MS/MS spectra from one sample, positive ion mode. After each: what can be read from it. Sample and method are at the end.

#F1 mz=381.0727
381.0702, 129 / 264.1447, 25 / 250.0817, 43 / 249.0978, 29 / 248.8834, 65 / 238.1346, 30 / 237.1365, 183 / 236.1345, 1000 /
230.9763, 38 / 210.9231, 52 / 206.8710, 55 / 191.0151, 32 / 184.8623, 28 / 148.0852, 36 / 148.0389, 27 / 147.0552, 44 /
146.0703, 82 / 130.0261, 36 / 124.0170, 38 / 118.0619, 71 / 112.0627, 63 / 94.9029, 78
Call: Reads as inorganic or metal-containing ion. A better scan would help confirm this. Eluted at 18 s.

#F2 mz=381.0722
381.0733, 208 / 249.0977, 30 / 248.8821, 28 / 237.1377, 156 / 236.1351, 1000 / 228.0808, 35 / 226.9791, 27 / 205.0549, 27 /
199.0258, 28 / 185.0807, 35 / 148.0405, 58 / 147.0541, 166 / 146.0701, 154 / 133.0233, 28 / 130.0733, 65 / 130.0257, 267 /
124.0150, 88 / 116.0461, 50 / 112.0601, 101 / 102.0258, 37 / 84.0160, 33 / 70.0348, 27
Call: Reads as inorganic or metal-containing ion. A better scan would help confirm this. Eluted at 19 s.

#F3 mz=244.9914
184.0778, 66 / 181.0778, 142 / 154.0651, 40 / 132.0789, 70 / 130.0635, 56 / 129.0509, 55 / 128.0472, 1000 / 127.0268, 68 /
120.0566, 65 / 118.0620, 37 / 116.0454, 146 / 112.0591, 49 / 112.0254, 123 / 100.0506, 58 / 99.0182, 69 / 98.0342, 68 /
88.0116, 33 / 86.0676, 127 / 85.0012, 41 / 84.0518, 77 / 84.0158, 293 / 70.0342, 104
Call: Unassigned. Eluted at 32 s.

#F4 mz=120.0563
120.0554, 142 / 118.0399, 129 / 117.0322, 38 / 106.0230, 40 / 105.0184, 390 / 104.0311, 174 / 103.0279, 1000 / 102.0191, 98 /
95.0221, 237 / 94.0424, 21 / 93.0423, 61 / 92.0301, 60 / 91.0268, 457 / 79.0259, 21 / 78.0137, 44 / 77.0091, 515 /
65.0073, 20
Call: Fragments with one fitting formula: 118.0399 C6H4N3+. Eluted at 34 s.

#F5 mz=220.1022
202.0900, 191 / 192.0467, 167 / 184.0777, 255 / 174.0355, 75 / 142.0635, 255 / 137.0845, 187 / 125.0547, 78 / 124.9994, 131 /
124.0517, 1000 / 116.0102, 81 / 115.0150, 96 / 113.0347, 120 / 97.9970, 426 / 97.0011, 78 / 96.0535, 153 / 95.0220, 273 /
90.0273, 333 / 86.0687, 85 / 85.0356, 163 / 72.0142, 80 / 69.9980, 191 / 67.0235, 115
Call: Losses from the precursor: H2O to 202.0900. Eluted at 40 s.

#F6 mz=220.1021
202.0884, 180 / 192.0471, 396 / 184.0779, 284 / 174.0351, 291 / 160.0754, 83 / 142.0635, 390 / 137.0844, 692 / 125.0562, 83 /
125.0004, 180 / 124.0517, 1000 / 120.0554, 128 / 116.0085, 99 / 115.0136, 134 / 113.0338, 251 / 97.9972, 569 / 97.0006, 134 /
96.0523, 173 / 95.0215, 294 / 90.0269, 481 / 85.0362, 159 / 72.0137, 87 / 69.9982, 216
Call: Fragments with one fitting formula: 113.0338 C4H5N2O2+. Eluted at 42 s.

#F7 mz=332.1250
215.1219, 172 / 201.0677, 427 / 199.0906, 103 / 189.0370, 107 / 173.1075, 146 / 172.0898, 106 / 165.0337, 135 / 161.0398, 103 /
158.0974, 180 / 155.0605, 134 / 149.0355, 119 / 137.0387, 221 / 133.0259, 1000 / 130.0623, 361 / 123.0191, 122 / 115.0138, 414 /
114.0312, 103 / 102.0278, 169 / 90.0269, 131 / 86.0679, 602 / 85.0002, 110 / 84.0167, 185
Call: Fragments with one fitting formula: 173.1075 C11H13N2+, 123.0191 C5H3N2O2+. Eluted at 49 s.

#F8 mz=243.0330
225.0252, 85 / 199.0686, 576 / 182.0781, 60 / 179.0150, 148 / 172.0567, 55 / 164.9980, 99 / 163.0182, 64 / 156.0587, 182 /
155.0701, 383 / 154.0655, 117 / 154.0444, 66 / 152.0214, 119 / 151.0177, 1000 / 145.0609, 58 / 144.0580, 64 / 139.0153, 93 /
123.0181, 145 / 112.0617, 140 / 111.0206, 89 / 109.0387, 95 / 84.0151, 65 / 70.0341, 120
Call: No confident match or formula. Eluted at 53 s.

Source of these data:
Organism or sample type: Fistulina hepatica
Acquired on: impact HD
Extract: methanol
Setting: wild collected, mushroom festival, rural
Material: mushroom fruiting body tissue
Data set: Mount Pisgah Mushrooms 2019 Samples
Tags: Mushrooms, Mount Pisgah
